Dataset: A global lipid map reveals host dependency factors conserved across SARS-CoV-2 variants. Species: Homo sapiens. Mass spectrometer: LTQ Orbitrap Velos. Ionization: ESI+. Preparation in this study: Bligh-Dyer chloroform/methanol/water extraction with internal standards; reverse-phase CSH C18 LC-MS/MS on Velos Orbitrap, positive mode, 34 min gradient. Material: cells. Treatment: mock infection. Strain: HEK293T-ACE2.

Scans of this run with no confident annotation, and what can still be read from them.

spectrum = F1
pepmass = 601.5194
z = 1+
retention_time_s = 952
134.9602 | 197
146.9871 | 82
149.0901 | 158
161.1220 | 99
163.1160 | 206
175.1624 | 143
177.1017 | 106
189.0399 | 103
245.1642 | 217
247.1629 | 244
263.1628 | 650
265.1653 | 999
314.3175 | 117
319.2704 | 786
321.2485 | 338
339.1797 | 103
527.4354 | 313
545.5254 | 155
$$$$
The ion is C39H69O4+. This scan alone may not settle the call. Some main peaks are unassigned, so the spectrum may be mixed.

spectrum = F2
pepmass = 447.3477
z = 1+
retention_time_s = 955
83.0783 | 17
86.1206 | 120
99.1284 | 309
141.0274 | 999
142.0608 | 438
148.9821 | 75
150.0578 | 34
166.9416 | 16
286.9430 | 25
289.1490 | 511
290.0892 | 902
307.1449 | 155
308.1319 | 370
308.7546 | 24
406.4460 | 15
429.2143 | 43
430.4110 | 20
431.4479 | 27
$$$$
Ion formula probably C28H47O4+. This scan alone may not settle the call. Some main peaks are unassigned, so the spectrum may be mixed.

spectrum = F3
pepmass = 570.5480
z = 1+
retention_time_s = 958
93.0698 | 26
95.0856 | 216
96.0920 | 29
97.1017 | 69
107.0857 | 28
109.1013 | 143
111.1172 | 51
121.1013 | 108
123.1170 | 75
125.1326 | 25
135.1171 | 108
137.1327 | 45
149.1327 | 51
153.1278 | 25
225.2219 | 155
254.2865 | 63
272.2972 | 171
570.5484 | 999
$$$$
By mass alone: 153.1278 C10H17O+, 149.1327 C11H17+, 137.1327 C10H17+, 135.1171 C10H15+, 125.1326 C9H17+, 123.1170 C9H15+, 121.1013 C9H13+, 111.1172 C8H15+, 109.1013 C8H13+, 107.0857 C8H11+, 97.1017 C7H13+, 95.0856 C7H11+, 93.0698 C7H9+.

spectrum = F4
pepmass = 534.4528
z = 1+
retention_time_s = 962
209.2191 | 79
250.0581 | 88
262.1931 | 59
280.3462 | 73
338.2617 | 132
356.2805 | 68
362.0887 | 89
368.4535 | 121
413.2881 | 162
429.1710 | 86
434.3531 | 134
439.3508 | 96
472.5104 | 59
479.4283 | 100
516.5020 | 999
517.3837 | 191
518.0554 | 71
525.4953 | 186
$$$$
Ion formula probably C33H60NO4+. This scan alone may not settle the call. Some main peaks are unassigned, so the spectrum may be mixed.

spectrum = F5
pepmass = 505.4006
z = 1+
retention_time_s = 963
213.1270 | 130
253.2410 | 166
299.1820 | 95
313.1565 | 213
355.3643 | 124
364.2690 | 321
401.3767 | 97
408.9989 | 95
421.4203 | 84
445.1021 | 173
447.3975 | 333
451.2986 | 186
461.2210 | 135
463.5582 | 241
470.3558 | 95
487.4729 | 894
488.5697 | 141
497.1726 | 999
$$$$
Ion formula probably C30H53N2O4+. This scan alone may not settle the call. Some main peaks are unassigned, so the spectrum may be mixed.

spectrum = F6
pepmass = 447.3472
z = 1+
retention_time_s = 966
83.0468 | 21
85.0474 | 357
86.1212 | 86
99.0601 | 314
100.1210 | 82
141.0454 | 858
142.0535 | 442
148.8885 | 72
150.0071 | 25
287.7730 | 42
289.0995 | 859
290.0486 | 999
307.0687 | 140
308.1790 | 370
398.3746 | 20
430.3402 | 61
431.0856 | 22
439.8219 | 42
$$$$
Ion formula probably C28H47O4+. This scan alone may not settle the call. Some main peaks are unassigned, so the spectrum may be mixed.

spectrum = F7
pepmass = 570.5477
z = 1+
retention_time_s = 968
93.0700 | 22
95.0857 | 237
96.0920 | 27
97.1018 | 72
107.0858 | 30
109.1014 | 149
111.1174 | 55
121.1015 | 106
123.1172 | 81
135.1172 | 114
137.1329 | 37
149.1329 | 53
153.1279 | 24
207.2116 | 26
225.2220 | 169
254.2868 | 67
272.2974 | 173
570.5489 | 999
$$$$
By mass alone: 153.1279 C10H17O+, 149.1329 C11H17+, 137.1329 C10H17+, 135.1172 C10H15+, 123.1172 C9H15+, 121.1015 C9H13+, 111.1174 C8H15+, 109.1014 C8H13+, 107.0858 C8H11+, 97.1018 C7H13+, 95.0857 C7H11+, 93.0700 C7H9+.

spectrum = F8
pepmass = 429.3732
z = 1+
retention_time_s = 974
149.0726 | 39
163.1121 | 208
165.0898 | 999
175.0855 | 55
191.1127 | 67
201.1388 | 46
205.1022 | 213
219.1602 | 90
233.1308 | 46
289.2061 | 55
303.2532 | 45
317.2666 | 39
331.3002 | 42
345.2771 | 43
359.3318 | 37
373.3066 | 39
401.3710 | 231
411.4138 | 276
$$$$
Ion formula probably C29H49O2+.

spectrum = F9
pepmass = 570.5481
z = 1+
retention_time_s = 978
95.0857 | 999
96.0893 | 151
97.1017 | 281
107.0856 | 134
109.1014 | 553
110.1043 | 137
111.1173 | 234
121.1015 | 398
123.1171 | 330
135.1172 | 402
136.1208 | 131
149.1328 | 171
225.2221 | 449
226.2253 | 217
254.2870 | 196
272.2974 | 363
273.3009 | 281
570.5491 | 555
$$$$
By mass alone: 149.1328 C11H17+, 135.1172 C10H15+, 123.1171 C9H15+, 121.1015 C9H13+, 111.1173 C8H15+, 109.1014 C8H13+, 107.0856 C8H11+, 97.1017 C7H13+, 95.0857 C7H11+. Ranked ion formulas (unconfirmed): C35H72NO4+, score 0.22.

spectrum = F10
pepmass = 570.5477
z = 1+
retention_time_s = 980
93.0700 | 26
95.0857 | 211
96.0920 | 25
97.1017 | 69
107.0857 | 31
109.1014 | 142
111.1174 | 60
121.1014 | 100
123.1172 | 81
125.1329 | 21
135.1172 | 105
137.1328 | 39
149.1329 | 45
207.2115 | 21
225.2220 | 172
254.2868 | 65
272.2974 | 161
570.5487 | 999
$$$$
By mass alone: 149.1329 C11H17+, 137.1328 C10H17+, 135.1172 C10H15+, 125.1329 C9H17+, 123.1172 C9H15+, 121.1014 C9H13+, 111.1174 C8H15+, 109.1014 C8H13+, 107.0857 C8H11+, 97.1017 C7H13+, 95.0857 C7H11+, 93.0700 C7H9+.

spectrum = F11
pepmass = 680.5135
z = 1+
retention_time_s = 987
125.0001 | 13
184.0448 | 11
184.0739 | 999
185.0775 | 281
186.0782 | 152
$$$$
Ion formula probably C36H73NO8P+. What was isolated is the M+2 isotope of that ion.

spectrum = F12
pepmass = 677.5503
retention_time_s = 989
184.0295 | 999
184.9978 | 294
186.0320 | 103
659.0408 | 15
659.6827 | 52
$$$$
Likely inorganic or metal-containing ion. This scan alone may not settle the call.

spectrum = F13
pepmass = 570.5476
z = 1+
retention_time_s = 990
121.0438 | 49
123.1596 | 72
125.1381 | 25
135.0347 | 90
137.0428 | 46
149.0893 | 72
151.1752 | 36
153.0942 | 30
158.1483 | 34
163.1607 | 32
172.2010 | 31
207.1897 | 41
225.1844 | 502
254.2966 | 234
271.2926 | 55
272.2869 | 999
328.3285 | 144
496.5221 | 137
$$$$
Ion formula probably C35H72NO4+. This scan alone may not settle the call. Some main peaks are unassigned, so the spectrum may be mixed.

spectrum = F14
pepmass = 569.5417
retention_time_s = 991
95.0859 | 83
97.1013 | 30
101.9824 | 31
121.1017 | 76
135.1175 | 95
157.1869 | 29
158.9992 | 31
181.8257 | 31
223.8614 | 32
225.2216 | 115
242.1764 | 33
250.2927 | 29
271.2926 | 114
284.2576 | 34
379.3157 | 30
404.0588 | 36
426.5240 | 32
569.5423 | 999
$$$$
By mass alone: 135.1175 C10H15+, 121.1017 C9H13+, 97.1013 C7H13+, 95.0859 C7H11+.

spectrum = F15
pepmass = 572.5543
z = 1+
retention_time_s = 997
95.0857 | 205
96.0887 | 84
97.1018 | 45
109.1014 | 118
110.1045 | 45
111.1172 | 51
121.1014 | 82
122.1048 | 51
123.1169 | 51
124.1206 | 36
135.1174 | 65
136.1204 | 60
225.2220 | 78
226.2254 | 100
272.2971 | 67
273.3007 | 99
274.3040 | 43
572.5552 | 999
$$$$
By mass alone: 135.1174 C10H15+, 123.1169 C9H15+, 121.1014 C9H13+, 111.1172 C8H15+, 109.1014 C8H13+, 97.1018 C7H13+, 95.0857 C7H11+.

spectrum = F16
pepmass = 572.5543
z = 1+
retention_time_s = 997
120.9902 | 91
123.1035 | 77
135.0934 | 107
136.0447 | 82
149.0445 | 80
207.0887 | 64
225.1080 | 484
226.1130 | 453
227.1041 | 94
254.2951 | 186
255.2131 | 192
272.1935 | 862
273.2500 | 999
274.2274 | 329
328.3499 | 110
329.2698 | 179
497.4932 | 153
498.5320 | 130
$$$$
By mass alone: 149.0445 C5H9O5+.

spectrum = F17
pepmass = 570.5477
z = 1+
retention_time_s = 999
93.0700 | 22 C7H9+
95.0857 | 237 C7H11+
96.0921 | 21
97.1017 | 68 C7H13+
107.0857 | 30 C8H11+
109.1014 | 157 C8H13+
111.1173 | 60 C8H15+
121.1015 | 119 C9H13+
123.1171 | 75 C9H15+
125.1330 | 21 C9H17+
135.1172 | 110 C10H15+
137.1329 | 37 C10H17+
149.1329 | 52 C11H17+
207.2114 | 23 C15H27+
225.2220 | 165 C15H29O+
254.2868 | 70
272.2975 | 172
570.5490 | 999 C35H72NO4+ (precursor)
$$$$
Ion formula probably C35H72NO4+. This scan alone may not settle the call.

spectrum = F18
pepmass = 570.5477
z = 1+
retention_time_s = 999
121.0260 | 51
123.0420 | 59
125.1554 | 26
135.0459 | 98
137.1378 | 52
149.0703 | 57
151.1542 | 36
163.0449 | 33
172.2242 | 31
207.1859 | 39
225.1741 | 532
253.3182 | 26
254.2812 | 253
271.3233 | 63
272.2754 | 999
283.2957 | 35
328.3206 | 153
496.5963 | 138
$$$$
Ion formula probably C35H72NO4+. This scan alone may not settle the call. Some main peaks are unassigned, so the spectrum may be mixed.

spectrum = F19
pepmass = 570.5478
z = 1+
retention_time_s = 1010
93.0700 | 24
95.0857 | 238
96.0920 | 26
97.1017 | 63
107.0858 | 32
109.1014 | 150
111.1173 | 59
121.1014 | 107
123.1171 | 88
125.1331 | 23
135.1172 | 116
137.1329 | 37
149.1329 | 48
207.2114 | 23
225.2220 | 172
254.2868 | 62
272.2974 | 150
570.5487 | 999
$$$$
By mass alone: 149.1329 C11H17+, 137.1329 C10H17+, 135.1172 C10H15+, 125.1331 C9H17+, 123.1171 C9H15+, 121.1014 C9H13+, 111.1173 C8H15+, 109.1014 C8H13+, 107.0858 C8H11+, 97.1017 C7H13+, 95.0857 C7H11+, 93.0700 C7H9+. Ranked ion formulas (unconfirmed): C35H72NO4+, score 0.41.

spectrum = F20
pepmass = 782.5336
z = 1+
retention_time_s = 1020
102.0551 | 648 C4H8NO2+
124.9998 | 22
184.0739 | 999 C5H15NO4P+
185.0776 | 216
186.0787 | 86
193.9497 | 22
467.4600 | 45
491.4643 | 77
509.4731 | 234 C36H61O+
527.4857 | 50
565.4994 | 54 C39H65O2+
583.5096 | 377 C39H67O3+
601.5182 | 55 C39H69O4+
611.1544 | 21
663.4937 | 27
681.4839 | 37
685.3500 | 30
782.5333 | 63 C43H77NO9P+ (precursor)
$$$$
Ion formula probably C43H77NO9P+.

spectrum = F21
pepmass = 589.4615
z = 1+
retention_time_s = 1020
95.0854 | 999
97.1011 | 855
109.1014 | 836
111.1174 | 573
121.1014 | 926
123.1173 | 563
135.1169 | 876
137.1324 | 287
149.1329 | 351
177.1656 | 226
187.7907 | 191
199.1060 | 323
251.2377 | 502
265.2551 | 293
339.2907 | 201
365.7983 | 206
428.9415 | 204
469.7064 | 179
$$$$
Ranked ion formulas (unconfirmed): C40H61O3+, score 0.63. If C40H61O3+: fragment formulas: 339.2907 C21H39O3+, 251.2377 C17H31O+, 149.1329 C11H17+, 137.1324 C10H17+, 135.1169 C10H15+, 123.1173 C9H15+, 121.1014 C9H13+, 111.1174 C8H15+, 109.1014 C8H13+, 97.1011 C7H13+, 95.0854 C7H11+.

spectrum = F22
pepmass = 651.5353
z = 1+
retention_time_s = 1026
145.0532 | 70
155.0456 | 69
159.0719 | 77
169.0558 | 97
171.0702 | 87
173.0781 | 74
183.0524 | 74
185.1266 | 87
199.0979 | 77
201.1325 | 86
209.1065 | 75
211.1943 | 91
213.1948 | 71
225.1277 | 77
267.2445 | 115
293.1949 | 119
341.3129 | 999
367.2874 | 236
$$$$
Ion formula probably C43H71O4+. This scan alone may not settle the call. Some main peaks are unassigned, so the spectrum may be mixed.

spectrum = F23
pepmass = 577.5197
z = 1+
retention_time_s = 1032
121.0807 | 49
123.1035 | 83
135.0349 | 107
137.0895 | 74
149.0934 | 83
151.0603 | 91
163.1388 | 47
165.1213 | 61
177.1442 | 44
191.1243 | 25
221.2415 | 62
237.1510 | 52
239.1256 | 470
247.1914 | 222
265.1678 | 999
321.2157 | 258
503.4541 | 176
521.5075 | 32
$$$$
Ion formula probably C37H69O4+. This scan alone may not settle the call. Some main peaks are unassigned, so the spectrum may be mixed.

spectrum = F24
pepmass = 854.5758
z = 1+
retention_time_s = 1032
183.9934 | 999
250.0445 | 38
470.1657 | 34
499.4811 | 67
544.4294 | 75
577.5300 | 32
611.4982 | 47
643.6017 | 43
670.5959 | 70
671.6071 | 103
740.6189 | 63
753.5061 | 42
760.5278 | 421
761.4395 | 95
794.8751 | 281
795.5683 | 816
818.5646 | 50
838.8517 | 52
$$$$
Ion formula probably C43H85NO13P+. This scan alone may not settle the call.

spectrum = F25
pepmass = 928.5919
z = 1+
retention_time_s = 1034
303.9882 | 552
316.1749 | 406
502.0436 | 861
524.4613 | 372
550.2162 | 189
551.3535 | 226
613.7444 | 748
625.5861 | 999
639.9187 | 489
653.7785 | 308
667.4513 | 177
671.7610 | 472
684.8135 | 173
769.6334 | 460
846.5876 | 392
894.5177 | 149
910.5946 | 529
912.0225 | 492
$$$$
Ion formula probably C49H87NO13P+. This scan alone may not settle the call.
